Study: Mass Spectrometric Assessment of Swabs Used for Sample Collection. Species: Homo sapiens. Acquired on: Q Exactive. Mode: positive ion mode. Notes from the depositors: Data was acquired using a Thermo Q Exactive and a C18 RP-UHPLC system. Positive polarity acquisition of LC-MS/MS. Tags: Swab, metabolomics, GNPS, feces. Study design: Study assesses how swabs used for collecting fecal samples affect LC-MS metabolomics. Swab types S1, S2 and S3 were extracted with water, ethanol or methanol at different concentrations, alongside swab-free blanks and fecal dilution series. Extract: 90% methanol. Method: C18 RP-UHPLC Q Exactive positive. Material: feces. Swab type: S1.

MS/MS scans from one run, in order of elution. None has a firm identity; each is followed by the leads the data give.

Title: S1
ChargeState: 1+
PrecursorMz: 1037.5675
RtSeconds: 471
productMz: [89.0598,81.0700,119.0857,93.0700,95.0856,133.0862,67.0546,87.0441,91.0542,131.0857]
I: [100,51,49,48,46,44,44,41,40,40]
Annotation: By mass alone: 119.0857 C9H11+, 95.0856 C7H11+, 93.0700 C7H9+, 91.0542 C7H7+, 89.0598 C4H9O2+, 87.0441 C4H7O2+, 81.0700 C6H9+, 67.0546 C5H7+. Formula: undetermined. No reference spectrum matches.

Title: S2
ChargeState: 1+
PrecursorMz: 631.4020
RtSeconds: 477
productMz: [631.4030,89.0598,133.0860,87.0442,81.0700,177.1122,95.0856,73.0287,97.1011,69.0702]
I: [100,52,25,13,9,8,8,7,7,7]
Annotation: By mass alone: 97.1011 C7H13+, 95.0856 C7H11+, 89.0598 C4H9O2+, 87.0442 C4H7O2+, 81.0700 C6H9+, 73.0287 C3H5O2+, 69.0702 C5H9+. Ranked ion formulas (unconfirmed): C31H60NaO11+ (score 0.08, explains 100%). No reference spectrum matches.

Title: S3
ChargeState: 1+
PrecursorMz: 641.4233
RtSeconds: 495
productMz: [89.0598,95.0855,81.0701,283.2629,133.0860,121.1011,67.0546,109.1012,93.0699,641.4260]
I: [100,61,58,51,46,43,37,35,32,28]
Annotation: By mass alone: 121.1011 C9H13+, 109.1012 C8H13+, 95.0855 C7H11+, 93.0699 C7H9+, 89.0598 C4H9O2+, 81.0701 C6H9+, 67.0546 C5H7+. Ranked ion formulas (unconfirmed): C35H61O10+ (score 0.27, explains 100%). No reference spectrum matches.

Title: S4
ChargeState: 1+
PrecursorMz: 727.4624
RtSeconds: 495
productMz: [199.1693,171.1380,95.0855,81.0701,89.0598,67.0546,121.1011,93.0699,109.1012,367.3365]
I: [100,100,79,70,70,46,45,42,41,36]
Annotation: Ranked ion formulas (unconfirmed): C39H67O12+ (score 0.72, explains 96%). Top candidate: [M+H]+ of C39H66O12. If C39H67O12+: peaks explained: 367.3365 C27H43+, 199.1693 C12H23O2+, 171.1380 C10H19O2+, 121.1011 C9H13+, 109.1012 C8H13+, 95.0855 C7H11+, 93.0699 C7H9+, 89.0598 C4H9O2+, 81.0701 C6H9+, 67.0546 C5H7+. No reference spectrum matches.

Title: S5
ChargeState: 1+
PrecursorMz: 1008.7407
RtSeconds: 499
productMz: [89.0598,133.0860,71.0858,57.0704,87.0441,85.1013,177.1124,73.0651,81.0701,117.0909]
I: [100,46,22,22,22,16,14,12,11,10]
assignment: ["C4H9O2+",null,"C5H11+","C4H9+","C4H7O2+","C6H13+",null,"C4H9O+","C6H9+","C6H13O2+"]
Annotation: [M+NH4]+ of C50H102O18; a weak lead is CCCCCCCCCCCCCCCCOCCOCCOCCOCCOCCOCCOCCOCCOCCOCCOCCOCCOCCOCCOCCOCCOCCO or something close to it. A better scan would help confirm this.
Candidates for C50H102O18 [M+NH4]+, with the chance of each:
  CCCCCCCCCCCCCCCCOCCOCCOCCOCCOCCOCCOCCOCCOCCOCCOCCOCCOCCOCCOCCOCCOCCO, p=0.50
  something else, p=0.50

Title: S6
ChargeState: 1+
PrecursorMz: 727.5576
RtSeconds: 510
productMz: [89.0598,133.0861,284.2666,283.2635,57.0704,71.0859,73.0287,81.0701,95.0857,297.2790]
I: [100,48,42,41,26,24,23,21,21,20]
assignment: ["C4H9O2+",null,null,"C18H35O2+","C4H9+","C5H11+","C3H5O2+","C6H9+","C7H11+","C19H37O2+"]
Annotation: Tentative composition C38H79O12+. This ion alone may not settle the call.

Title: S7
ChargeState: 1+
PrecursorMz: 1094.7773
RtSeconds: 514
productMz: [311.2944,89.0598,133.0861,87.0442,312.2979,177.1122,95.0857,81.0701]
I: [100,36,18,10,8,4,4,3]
assignment: ["C20H39O2+","C4H9O2+",null,"C4H7O2+",null,null,null,null]
Annotation: Ion C54H112NO20+, likely [M+NH4]+ of C54H108O20; structure open.
Candidates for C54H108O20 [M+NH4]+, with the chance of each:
  CCCCCCCCCCCCCCCCCC(=O)OCCOCCOCCOCCOCCOCCOCCOCCOCCOCCOCCOCCOCCOCCOCCOCCOCCOCCO (in silico), p=0.22
  something else, p=0.78

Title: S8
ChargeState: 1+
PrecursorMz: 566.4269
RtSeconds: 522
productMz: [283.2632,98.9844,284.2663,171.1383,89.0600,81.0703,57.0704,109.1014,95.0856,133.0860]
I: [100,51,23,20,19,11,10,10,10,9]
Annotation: By mass alone: 171.1383 C10H19O2+, 109.1014 C8H13+, 95.0856 C7H11+, 89.0600 C4H9O2+, 81.0703 C6H9+, 57.0704 C4H9+. Formula: undetermined. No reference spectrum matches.

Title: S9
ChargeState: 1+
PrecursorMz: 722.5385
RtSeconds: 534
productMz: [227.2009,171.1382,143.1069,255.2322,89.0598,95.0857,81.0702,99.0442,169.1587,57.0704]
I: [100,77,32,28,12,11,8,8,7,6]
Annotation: By mass alone: 171.1382 C10H19O2+, 169.1587 C11H21O+, 143.1069 C8H15O2+, 99.0442 C5H7O2+, 95.0857 C7H11+, 89.0598 C4H9O2+, 81.0702 C6H9+, 57.0704 C4H9+. Ranked ion formulas (unconfirmed): C38H76NO11+ (score 0.11, explains 97%); C42H76NO6S+ (score 0.08, explains 97%). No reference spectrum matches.

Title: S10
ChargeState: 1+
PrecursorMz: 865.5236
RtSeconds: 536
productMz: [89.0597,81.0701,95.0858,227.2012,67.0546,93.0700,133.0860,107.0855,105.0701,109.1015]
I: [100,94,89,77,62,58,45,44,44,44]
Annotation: By mass alone: 109.1015 C8H13+, 107.0855 C8H11+, 105.0701 C8H9+, 95.0858 C7H11+, 93.0700 C7H9+, 89.0597 C4H9O2+, 81.0701 C6H9+, 67.0546 C5H7+. Formula: undetermined. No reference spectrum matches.

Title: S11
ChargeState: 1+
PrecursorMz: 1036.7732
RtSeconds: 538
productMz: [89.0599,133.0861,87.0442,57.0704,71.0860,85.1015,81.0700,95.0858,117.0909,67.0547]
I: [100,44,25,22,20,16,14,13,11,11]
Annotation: By mass alone: 117.0909 C6H13O2+, 95.0858 C7H11+, 89.0599 C4H9O2+, 87.0442 C4H7O2+, 85.1015 C6H13+, 81.0700 C6H9+, 71.0860 C5H11+, 67.0547 C5H7+, 57.0704 C4H9+. Formula: undetermined. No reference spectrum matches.

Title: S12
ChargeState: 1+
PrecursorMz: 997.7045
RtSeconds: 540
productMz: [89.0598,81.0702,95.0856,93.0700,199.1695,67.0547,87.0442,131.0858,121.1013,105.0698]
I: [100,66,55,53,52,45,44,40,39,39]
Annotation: By mass alone: 121.1013 C9H13+, 105.0698 C8H9+, 95.0856 C7H11+, 93.0700 C7H9+, 89.0598 C4H9O2+, 87.0442 C4H7O2+, 81.0702 C6H9+, 67.0547 C5H7+. Formula: undetermined. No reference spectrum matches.

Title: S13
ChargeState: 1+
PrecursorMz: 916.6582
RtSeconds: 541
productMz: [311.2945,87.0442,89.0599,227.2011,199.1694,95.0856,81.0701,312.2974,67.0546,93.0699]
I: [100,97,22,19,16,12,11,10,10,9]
assignment: ["C20H39O2+","C4H7O2+","C4H9O2+","C14H27O2+","C12H23O2+","C7H11+","C6H9+",null,"C5H7+","C7H9+"]
Annotation: Ion C46H94NO16+, likely [M+NH4]+ of C46H90O16; structure open.
Candidates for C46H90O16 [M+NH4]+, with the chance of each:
  CCCCCCCCCCCCCCCCCC(=O)OCCOCCOCCOCCOCCOCCOCCOCCOCCOCCOCCOCCOCCOC(C)=O (in silico), p=0.14
  CCCCCCCCCCCCCCCCCC(=O)OCCOCCOCCOCCOCCOCCOCCOCCOCCOCCOCCOCCOCCC(=O)OC, p=0.07
  something else, p=0.79

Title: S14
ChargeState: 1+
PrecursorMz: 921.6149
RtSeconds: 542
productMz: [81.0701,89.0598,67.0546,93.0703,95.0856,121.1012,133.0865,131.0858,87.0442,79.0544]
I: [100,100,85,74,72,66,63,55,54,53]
assignment: ["C6H9+","C4H9O2+","C5H7+","C7H9+","C7H11+","C9H13+",null,null,"C4H7O2+","C6H7+"]
Annotation: Ion C46H90NaO16+, likely [M+Na]+ of C46H90O16; structure open. This ion alone may not settle the call.

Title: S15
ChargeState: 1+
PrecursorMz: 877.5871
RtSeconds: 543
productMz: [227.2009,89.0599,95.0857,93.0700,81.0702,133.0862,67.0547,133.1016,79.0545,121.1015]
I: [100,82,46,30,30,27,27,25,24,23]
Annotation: By mass alone: 121.1015 C9H13+, 95.0857 C7H11+, 93.0700 C7H9+, 89.0599 C4H9O2+, 81.0702 C6H9+, 79.0545 C6H7+, 67.0547 C5H7+. Formula: undetermined. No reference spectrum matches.

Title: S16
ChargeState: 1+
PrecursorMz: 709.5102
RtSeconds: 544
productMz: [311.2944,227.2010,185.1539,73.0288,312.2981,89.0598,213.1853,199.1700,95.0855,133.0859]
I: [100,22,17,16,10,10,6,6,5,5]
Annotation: By mass alone: 89.0598 C4H9O2+, 73.0288 C3H5O2+. Ranked ion formulas (unconfirmed): C38H69N4O8+ (score 0.26, explains 94%). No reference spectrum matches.

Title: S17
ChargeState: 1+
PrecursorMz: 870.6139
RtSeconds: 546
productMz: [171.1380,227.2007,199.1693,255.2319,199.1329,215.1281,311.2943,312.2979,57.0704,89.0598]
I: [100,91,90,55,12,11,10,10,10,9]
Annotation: By mass alone: 171.1380 C10H19O2+, 89.0598 C4H9O2+, 57.0704 C4H9+. Formula: undetermined. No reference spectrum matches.

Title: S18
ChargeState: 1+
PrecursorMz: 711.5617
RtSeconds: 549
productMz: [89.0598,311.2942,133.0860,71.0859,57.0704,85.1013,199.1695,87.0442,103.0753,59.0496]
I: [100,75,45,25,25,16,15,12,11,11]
assignment: [null,"C20H39O2+",null,"C5H11+","C4H9+","C6H13+","C12H23O2+","C4H7O2+","C5H11O2+","C3H7O+"]
Annotation: Ion C38H79O11+, likely [M+H]+ of C38H78O11; structure open. Class: Organooxygen compounds.
Candidates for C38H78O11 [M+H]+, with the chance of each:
  CCCCCCCCCCCCCCCCCCOCCOCCOCCOCCOCCOCCOCCOCCOCCOCCO, p=0.11
  CCCCCCCCCCCCCCOCC(C)OCC(C)OCC(C)OCC(C)OCCOCCOCCOCCOCCOCCO, p=0.10
  CCCCCCCCCCCCCCCOCC(C)OCC(C)OCC(C)OCCOCCOCCOCCOCCOCCOCCO, p=0.04
  something else, p=0.75

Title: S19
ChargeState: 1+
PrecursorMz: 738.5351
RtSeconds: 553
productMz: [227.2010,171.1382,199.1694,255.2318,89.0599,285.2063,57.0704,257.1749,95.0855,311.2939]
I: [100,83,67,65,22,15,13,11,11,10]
assignment: ["C14H27O2+","C10H19O2+","C12H23O2+","C16H31O2+","C4H9O2+","C16H29O4+","C4H9+","C14H25O4+","C7H11+","C20H39O2+"]
Annotation: Tentative composition C38H76NO12+.

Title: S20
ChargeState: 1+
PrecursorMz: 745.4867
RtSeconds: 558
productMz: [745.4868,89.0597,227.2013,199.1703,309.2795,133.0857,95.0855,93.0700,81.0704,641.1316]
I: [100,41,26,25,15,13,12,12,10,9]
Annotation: By mass alone: 95.0855 C7H11+, 93.0700 C7H9+, 89.0597 C4H9O2+, 81.0704 C6H9+. Formula: undetermined. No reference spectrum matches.

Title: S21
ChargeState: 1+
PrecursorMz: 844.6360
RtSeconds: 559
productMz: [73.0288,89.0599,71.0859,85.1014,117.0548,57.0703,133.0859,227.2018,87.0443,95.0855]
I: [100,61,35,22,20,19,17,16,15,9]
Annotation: By mass alone: 117.0548 C5H9O3+, 95.0855 C7H11+, 89.0599 C4H9O2+, 87.0443 C4H7O2+, 85.1014 C6H13+, 73.0288 C3H5O2+, 71.0859 C5H11+, 57.0703 C4H9+. Formula: undetermined. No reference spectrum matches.

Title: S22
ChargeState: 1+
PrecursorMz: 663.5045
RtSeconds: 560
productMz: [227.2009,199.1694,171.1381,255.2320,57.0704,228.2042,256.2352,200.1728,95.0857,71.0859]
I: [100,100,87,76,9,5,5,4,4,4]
assignment: ["C14H27O2+","C12H23O2+","C10H19O2+","C16H31O2+","C4H9+",null,null,null,null,null]
Annotation: Tentative composition C36H71O10+. This ion alone may not settle the call.

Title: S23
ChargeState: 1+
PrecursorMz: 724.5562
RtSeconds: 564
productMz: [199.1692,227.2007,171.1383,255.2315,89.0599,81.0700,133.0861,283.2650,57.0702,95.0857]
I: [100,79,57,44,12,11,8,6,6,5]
assignment: ["C12H23O2+","C14H27O2+","C10H19O2+","C16H31O2+",null,"C6H9+",null,null,"C4H9+","C7H11+"]
Annotation: [M+NH4]+ of C38H74O11; a weak lead is CCCCCCCCCCCC(=O)OCCOCCOCCOCCOCCOCCOCCOCCOC(=O)CCCCCCCCC or something close to it.
Candidates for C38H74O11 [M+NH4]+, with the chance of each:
  CCCCCCCCCCCC(=O)OCCOCCOCCOCCOCCOCCOCCOCCOC(=O)CCCCCCCCC, p=0.54
  something else, p=0.46

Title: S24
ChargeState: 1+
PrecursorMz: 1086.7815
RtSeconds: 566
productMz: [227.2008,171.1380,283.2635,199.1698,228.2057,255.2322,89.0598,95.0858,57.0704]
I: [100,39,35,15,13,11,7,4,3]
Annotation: By mass alone: 171.1380 C10H19O2+, 89.0598 C4H9O2+. Formula: undetermined. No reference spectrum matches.

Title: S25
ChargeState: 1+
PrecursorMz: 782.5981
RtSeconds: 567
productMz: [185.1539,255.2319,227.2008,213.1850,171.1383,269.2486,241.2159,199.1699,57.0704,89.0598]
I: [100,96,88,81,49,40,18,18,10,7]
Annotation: By mass alone: 171.1383 C10H19O2+, 89.0598 C4H9O2+, 57.0704 C4H9+. Formula: undetermined. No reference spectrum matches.

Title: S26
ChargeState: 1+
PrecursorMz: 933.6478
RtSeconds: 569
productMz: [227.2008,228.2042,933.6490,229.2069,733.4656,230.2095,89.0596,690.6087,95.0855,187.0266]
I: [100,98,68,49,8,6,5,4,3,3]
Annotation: [M+Na]+ of C48H94O15; a weak lead is CCCCCCCCCCCC(=O)OCCOCCOCCOCCOCCOCCOCCOCCOCCOCCOCCOCCOC(=O)CCCCCCCCCCC or something close to it.
